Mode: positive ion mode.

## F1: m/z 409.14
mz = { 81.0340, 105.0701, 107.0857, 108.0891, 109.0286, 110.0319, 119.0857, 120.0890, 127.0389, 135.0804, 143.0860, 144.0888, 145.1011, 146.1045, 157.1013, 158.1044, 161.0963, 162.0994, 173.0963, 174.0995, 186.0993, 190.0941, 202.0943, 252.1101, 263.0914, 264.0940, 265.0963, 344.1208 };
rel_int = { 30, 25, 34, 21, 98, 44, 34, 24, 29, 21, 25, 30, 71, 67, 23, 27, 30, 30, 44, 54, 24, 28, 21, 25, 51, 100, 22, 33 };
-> Fragments with one fitting formula: 157.1013 C12H13+, 145.1011 C11H13+, 143.0860 C11H11+, 135.0804 C9H11O+, 127.0389 C6H7O3+, 119.0857 C9H11+, 109.0286 C6H5O2+, 107.0857 C8H11+, 105.0701 C8H9+, 81.0340 C5H5O+. No formula scored well. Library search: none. Observed at 84 s.

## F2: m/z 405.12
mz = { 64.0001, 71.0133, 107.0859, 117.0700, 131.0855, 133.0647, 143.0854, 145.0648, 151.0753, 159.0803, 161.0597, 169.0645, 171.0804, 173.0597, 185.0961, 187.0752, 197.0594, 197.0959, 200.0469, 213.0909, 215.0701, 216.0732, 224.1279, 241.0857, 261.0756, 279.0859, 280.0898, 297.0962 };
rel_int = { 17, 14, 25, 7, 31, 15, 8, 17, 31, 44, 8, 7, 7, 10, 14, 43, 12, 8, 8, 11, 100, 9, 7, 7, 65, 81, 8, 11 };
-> Probably not a sample metabolite as such: calcium adduct ion, CaC17H23N3O6+. (p = 0.60). Observed at 84 s.

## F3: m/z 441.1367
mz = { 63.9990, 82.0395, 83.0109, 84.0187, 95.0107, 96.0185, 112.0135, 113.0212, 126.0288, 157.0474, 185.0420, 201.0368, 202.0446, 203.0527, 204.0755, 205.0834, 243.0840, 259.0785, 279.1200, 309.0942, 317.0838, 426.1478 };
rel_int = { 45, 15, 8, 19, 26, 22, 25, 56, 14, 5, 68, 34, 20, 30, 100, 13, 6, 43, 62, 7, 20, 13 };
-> Fragments with one fitting formula: 82.0395 C3H4N3+. No formula scored well. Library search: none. Observed at 84 s.

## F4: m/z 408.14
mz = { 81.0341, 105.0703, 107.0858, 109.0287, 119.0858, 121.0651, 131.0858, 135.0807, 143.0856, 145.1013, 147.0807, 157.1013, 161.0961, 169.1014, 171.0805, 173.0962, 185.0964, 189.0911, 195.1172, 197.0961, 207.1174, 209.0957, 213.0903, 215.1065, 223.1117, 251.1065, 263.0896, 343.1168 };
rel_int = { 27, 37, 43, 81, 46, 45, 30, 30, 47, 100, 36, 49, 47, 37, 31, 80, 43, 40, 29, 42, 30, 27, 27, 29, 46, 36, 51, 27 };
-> Fragments with one fitting formula: 169.1014 C13H13+, 157.1013 C12H13+, 145.1013 C11H13+, 143.0856 C11H11+, 135.0807 C9H11O+, 131.0858 C10H11+, 121.0651 C8H9O+, 119.0858 C9H11+, 109.0287 C6H5O2+, 107.0858 C8H11+, 105.0703 C8H9+, 81.0341 C5H5O+. No formula scored well. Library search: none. Observed at 89 s.

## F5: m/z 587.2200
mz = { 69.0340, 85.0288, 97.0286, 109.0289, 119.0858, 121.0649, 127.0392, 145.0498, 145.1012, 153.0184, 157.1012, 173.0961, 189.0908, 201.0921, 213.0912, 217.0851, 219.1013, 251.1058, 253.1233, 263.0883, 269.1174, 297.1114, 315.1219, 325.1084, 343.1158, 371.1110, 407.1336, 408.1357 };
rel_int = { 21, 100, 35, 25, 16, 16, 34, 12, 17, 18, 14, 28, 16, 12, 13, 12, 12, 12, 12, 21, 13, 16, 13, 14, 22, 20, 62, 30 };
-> Fragments with one fitting formula: 157.1012 C12H13+, 145.1012 C11H13+, 145.0498 C6H9O4+, 127.0392 C6H7O3+, 121.0649 C8H9O+, 119.0858 C9H11+, 109.0289 C6H5O2+, 97.0286 C5H5O2+, 85.0288 C4H5O2+, 69.0340 C4H5O+. No formula scored well. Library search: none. Observed at 89 s.

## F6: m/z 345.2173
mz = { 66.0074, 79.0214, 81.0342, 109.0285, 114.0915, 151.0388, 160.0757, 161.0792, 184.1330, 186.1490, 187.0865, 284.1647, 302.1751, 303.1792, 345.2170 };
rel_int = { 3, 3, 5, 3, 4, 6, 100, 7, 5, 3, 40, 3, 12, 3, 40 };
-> No formula scored well. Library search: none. Observed at 91 s.

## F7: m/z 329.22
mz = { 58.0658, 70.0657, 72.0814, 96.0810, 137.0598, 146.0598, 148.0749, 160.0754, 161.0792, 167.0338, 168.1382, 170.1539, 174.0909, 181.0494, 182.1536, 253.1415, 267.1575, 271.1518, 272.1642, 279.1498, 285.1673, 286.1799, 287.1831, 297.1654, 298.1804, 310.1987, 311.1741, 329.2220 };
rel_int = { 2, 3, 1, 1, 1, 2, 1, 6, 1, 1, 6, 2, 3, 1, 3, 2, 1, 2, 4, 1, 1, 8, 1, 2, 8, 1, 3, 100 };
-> Fragments with one fitting formula: 170.1539 C10H20NO+, 168.1382 C10H18NO+, 96.0810 C6H10N+, 72.0814 C4H10N+, 70.0657 C4H8N+, 58.0658 C3H8N+. Possible markers: 70.0657 (proline immonium). No formula scored well. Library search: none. Observed at 96 s.

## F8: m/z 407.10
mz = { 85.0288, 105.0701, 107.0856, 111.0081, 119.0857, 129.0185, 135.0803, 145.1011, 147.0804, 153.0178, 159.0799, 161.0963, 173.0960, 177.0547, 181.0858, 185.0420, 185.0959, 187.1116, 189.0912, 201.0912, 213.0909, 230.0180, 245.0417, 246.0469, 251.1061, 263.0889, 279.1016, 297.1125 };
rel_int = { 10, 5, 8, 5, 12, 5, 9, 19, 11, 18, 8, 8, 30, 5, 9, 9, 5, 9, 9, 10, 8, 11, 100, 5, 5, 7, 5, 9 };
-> Fragments with one fitting formula: 145.1011 C11H13+, 135.0803 C9H11O+, 129.0185 C5H5O4+, 119.0857 C9H11+, 111.0081 C5H3O3+, 107.0856 C8H11+, 105.0701 C8H9+, 85.0288 C4H5O2+. No formula scored well. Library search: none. Observed at 100 s.

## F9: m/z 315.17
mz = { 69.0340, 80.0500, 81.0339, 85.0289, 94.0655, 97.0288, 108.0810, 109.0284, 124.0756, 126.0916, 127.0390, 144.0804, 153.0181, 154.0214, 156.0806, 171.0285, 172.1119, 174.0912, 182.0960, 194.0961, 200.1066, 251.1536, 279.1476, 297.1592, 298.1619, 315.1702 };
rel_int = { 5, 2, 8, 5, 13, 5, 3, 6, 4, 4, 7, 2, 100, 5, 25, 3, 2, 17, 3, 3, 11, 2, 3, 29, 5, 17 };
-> Fragments with one fitting formula: 156.0806 C11H10N+, 127.0390 C6H7O3+, 109.0284 C6H5O2+, 94.0655 C6H8N+, 81.0339 C5H5O+, 69.0340 C4H5O+. No formula scored well. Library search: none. Observed at 101 s.

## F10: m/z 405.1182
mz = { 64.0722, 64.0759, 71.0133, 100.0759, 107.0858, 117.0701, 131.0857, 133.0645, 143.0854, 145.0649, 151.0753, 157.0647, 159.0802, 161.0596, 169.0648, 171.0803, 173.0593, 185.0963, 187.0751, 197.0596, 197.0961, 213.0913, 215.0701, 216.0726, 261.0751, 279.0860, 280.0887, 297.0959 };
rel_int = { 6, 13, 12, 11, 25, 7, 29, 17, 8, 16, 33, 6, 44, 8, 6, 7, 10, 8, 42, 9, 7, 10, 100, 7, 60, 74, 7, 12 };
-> Probably not a sample metabolite as such: calcium adduct ion, CaC17H23N3O6+. (p = 0.60). Observed at 106 s.

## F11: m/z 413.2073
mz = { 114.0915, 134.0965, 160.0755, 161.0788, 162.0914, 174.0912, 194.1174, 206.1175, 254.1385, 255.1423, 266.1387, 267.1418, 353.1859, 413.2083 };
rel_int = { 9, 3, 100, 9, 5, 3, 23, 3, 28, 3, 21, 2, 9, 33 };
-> Fragments with one fitting formula: 114.0915 C6H12NO+. No formula scored well. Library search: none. Observed at 106 s.

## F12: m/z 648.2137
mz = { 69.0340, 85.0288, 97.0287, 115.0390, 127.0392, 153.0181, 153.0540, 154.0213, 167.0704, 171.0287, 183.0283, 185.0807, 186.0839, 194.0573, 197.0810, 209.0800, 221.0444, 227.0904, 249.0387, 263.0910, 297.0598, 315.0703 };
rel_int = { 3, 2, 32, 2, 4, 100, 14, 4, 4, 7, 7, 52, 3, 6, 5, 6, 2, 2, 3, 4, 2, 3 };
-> Fragments with one fitting formula: 97.0287 C5H5O2+. No formula scored well. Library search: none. Observed at 108 s.

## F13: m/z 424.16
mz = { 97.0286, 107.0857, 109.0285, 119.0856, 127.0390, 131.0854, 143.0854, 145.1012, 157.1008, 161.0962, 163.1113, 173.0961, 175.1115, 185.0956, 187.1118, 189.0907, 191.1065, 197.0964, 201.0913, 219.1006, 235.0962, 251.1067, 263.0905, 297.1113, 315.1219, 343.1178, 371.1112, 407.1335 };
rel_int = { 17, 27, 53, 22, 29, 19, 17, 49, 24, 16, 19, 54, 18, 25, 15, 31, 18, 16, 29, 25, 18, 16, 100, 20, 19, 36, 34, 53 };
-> Fragments with one fitting formula: 157.1008 C12H13+, 145.1012 C11H13+, 143.0854 C11H11+, 131.0854 C10H11+, 127.0390 C6H7O3+, 119.0856 C9H11+, 109.0285 C6H5O2+, 107.0857 C8H11+, 97.0286 C5H5O2+. No formula scored well. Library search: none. Observed at 110 s.

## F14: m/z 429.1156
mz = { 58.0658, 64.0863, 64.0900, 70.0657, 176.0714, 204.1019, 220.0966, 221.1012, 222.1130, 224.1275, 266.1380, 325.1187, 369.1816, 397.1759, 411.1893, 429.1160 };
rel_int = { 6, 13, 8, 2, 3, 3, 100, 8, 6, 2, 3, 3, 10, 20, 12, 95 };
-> Fragments with one fitting formula: 58.0658 C3H8N+. No formula scored well. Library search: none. Observed at 110 s.

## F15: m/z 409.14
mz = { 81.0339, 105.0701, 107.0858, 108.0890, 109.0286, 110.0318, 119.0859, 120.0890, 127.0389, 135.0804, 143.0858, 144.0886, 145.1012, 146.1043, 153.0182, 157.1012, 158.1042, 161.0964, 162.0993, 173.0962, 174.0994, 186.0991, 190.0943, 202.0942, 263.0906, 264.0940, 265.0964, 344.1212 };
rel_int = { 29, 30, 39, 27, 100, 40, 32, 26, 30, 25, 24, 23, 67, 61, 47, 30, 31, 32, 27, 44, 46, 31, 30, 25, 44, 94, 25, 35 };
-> Best ion formula, uncertain: C20H23O9+. What was isolated is the M+2 isotope of that ion. Observed at 110 s.

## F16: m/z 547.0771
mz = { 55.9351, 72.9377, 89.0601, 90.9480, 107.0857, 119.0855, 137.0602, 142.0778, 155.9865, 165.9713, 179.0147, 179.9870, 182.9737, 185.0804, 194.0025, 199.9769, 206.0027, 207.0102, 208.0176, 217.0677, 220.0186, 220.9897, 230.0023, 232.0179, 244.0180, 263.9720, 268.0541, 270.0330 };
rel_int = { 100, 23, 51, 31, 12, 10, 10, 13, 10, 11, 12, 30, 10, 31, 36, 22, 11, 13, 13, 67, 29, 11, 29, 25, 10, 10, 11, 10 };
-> Fragments with one fitting formula: 137.0602 C8H9O2+, 119.0855 C9H11+, 107.0857 C8H11+, 89.0601 C4H9O2+. Possible markers: 89.0601 (polyethylene glycol unit). No formula scored well. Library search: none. Observed at 115 s.

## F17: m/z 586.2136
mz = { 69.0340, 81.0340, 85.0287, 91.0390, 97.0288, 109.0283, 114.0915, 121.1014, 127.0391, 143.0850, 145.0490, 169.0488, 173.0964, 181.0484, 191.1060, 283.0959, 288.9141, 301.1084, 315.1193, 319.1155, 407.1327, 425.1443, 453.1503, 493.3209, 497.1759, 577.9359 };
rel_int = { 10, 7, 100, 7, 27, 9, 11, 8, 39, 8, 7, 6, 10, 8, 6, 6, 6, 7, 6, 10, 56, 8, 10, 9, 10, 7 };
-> Fragments with one fitting formula: 127.0391 C6H7O3+, 114.0915 C6H12NO+, 109.0283 C6H5O2+, 97.0288 C5H5O2+, 91.0390 C3H7O3+, 85.0287 C4H5O2+, 81.0340 C5H5O+, 69.0340 C4H5O+. No formula scored well. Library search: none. Observed at 118 s.

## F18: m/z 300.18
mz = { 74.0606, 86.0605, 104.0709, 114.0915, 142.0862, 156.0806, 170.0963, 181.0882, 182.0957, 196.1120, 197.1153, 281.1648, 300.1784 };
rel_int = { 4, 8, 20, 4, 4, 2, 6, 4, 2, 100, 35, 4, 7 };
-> Fragments with one fitting formula: 104.0709 C4H10NO2+, 86.0605 C4H8NO+. No formula scored well. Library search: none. Observed at 119 s.

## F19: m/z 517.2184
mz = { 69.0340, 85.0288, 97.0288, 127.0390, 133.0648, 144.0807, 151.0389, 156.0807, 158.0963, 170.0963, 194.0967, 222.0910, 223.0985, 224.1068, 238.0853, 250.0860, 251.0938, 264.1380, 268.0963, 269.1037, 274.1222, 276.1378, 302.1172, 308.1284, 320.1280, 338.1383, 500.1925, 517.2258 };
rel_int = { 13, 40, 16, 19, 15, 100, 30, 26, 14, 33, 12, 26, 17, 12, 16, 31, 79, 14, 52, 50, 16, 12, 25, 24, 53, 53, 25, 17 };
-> Fragments with one fitting formula: 170.0963 C12H12N+, 158.0963 C11H12N+, 156.0807 C11H10N+, 144.0807 C10H10N+, 127.0390 C6H7O3+, 97.0288 C5H5O2+, 85.0288 C4H5O2+, 69.0340 C4H5O+. No formula scored well. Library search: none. Observed at 121 s.

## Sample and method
Sample origin: Euphorbiaceae
Mass spectrometer: Q-Exactive Plus
Preparation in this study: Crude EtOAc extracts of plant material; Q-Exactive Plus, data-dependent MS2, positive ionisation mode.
Extract: ethyl acetate
Method: Q-Exactive Plus, ddMS2, positive mode
Setting: New Caledonia
Material: plant crude extract
Study: New Caledonian Euphorbiaceae part1
Accession: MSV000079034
